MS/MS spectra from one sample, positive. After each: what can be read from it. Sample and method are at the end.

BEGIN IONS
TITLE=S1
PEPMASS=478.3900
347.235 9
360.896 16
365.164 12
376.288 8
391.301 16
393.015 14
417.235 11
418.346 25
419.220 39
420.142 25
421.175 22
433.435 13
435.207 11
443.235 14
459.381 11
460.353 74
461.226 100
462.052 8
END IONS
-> Best ion formula, uncertain: C29H52NO4+. This scan alone may not settle the call. It comes off at 30.8 min.

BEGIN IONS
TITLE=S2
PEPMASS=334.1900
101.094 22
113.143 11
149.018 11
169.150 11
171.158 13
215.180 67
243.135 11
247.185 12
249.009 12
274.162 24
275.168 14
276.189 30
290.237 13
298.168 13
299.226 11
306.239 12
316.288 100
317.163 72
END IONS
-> Mass differences fit NH3 to 317.163, 2 H2O to 298.168. It comes off at 32.1 min.

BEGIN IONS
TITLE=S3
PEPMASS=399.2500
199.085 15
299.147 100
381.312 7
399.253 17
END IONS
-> The ion is C18H40O7P+. This scan alone may not settle the call. Much of the strong signal is not assigned to this ion. It comes off at 33.2 min.

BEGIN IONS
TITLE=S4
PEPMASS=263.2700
104.992 8
132.138 100 C7H18NO+
END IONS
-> Best ion formula, uncertain: C14H35N2O2+. Confidence 0.74. It comes off at 32.1 min.

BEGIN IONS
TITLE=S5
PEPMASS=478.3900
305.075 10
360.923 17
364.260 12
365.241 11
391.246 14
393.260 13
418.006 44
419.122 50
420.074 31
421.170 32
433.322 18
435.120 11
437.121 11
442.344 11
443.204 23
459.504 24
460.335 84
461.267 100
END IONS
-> Best ion formula, uncertain: C29H52NO4+. This scan alone may not settle the call. It comes off at 33.5 min.

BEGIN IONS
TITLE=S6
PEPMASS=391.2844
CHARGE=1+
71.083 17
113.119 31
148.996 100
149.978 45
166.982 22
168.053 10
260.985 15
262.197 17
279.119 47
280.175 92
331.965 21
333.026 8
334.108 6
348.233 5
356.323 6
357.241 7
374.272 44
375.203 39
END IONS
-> The ion is C24H39O4+. This scan alone may not settle the call. Much of the strong signal is not assigned to this ion. It comes off at 33.5 min.

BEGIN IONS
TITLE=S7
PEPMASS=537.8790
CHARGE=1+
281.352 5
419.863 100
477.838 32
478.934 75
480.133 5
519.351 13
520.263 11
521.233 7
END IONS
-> Reads as inorganic or metal-containing ion. This scan alone may not settle the call. Confidence 0.78. It comes off at 31.3 min.

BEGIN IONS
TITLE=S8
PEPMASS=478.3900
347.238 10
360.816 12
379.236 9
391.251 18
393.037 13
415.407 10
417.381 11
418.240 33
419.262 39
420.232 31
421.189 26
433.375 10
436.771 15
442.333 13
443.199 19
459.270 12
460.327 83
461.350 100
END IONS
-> Best ion formula, uncertain: C29H52NO4+. This scan alone may not settle the call. It comes off at 32.2 min.

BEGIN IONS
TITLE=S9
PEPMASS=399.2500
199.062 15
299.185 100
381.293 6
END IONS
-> The ion is C18H40O7P+. This scan alone may not settle the call. It comes off at 31.2 min.

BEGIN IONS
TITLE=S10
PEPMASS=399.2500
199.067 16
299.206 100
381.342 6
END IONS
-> The ion is C18H40O7P+. This scan alone may not settle the call. It comes off at 32.5 min.

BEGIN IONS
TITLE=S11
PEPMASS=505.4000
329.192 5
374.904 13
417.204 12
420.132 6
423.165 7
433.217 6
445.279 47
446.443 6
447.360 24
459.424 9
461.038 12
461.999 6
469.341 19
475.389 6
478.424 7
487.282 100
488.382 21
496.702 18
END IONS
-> Best ion formula, uncertain: C30H53N2O4+. This scan alone may not settle the call. It comes off at 31.4 min.

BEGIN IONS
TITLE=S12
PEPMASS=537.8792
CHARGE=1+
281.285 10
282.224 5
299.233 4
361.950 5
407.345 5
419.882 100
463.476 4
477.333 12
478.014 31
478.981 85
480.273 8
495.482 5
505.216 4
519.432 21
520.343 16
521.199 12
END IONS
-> Reads as inorganic or metal-containing ion. This scan alone may not settle the call. Confidence 0.78. It comes off at 33.9 min.

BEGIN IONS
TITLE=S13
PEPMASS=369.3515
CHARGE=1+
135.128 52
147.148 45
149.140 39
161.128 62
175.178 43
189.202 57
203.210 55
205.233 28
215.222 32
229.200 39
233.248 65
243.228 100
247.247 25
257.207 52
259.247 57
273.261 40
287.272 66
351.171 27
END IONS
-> Best ion formula, uncertain: C27H45+. This scan alone may not settle the call. Much of the strong signal is not assigned to this ion. It comes off at 30.5 min.

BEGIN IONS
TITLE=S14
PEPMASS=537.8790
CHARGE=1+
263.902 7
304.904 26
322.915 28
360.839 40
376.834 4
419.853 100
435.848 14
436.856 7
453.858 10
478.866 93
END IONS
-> Reads as inorganic or metal-containing ion. Confidence 0.80. It comes off at 30.5 min.

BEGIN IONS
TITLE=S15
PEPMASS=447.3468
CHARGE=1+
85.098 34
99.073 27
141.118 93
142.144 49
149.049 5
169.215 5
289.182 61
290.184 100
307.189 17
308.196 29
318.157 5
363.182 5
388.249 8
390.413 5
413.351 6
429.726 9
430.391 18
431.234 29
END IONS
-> Best ion formula, uncertain: C28H47O4+. Much of the strong signal is not assigned to this ion. It comes off at 33.7 min.

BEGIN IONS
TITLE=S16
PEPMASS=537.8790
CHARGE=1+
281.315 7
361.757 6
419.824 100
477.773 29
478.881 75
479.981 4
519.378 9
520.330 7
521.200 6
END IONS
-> Reads as inorganic or metal-containing ion. Confidence 0.80. It comes off at 30.9 min.

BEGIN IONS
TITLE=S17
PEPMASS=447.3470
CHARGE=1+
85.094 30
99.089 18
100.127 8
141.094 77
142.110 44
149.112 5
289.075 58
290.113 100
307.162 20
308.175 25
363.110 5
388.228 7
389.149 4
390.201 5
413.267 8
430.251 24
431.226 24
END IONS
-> Best ion formula, uncertain: C28H47O4+. This scan alone may not settle the call. Much of the strong signal is not assigned to this ion. It comes off at 32.9 min.

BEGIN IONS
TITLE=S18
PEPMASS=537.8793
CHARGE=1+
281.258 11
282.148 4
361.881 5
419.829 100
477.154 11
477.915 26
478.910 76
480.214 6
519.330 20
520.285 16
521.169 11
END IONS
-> Reads as inorganic or metal-containing ion. This scan alone may not settle the call. Confidence 0.75. It comes off at 33.4 min.

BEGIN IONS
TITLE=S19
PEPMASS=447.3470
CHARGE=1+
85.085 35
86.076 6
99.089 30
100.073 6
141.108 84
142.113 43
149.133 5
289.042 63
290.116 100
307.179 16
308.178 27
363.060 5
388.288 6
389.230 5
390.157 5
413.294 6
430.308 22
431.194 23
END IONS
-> Best ion formula, uncertain: C28H47O4+. This scan alone may not settle the call. Much of the strong signal is not assigned to this ion. It comes off at 32.5 min.

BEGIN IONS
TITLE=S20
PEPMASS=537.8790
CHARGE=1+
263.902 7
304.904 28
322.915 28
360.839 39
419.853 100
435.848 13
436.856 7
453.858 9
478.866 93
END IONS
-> Reads as inorganic or metal-containing ion. Confidence 0.80. It comes off at 31.7 min.

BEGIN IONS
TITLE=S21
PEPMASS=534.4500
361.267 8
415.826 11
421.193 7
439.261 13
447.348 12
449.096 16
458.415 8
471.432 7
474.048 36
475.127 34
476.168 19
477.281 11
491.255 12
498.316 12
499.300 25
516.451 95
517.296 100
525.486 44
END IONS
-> Best ion formula, uncertain: C33H60NO4+. This scan alone may not settle the call. It comes off at 33.4 min.

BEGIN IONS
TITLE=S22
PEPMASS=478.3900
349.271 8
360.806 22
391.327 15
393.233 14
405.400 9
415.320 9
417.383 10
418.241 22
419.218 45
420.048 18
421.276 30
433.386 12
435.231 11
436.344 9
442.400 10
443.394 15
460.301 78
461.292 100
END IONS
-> Best ion formula, uncertain: C29H52NO4+. This scan alone may not settle the call. It comes off at 31.6 min.

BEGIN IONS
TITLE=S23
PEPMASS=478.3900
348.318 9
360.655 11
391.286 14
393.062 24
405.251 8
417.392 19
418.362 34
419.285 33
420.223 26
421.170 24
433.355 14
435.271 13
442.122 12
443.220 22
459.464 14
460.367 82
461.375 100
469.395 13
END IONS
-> Best ion formula, uncertain: C29H52NO4+. This scan alone may not settle the call. It comes off at 33.9 min.

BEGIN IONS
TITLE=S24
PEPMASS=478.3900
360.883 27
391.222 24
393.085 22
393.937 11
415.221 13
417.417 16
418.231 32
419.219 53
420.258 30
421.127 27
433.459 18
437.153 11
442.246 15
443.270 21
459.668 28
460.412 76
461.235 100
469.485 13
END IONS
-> Best ion formula, uncertain: C29H52NO4+. This scan alone may not settle the call. It comes off at 33.1 min.

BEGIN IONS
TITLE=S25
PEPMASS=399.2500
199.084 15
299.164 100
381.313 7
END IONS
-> The ion is C18H40O7P+. This scan alone may not settle the call. It comes off at 30.7 min.

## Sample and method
Organism: Homo sapiens
MS platform: LTQ Velos ETD
Material: blood plasma
Method: LC-MS/MS lipidomics, positive mode
Clinical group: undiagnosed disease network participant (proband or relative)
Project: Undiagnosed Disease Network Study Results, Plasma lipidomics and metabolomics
